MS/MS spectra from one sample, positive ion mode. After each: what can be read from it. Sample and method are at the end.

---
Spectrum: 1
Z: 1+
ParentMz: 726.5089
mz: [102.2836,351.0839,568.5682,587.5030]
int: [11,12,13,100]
label: [null,null,null,"C38H67O4+"]
Result: Ion formula C40H73NO8P+; adduct and structure open. Class: Glycerophospholipids. This scan alone may not settle the call. Confidence 0.91. RT = 634 s CE 30.

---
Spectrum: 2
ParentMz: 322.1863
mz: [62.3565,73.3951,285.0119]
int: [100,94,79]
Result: Ion formula C14H28NO7+; adduct and structure open. This scan alone may not settle the call. Some main peaks are unassigned, so the spectrum may be mixed. RT = 636 s CE 30.

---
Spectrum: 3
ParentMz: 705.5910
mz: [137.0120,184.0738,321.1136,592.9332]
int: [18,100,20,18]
label: [null,"C5H15NO4P+",null,null]
Result: Probably SM 34:0;O2, C39H81N2O6P, as [M+H]+. Confidence 0.72. The spectrum may be mixed. RT = 638 s CE 30.

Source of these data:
Source: Caenorhabditis elegans
Instrument: Thermo Orbitrap ID-X Tribrid
Run details: method: positive mode lipidomics, C18; medium: NGM plates with OP50, 51 mM NaCl; material: whole worms (day 1 adults); time: day 1 adult; genotype: wild type; sample source: C.Elegans tissue
Data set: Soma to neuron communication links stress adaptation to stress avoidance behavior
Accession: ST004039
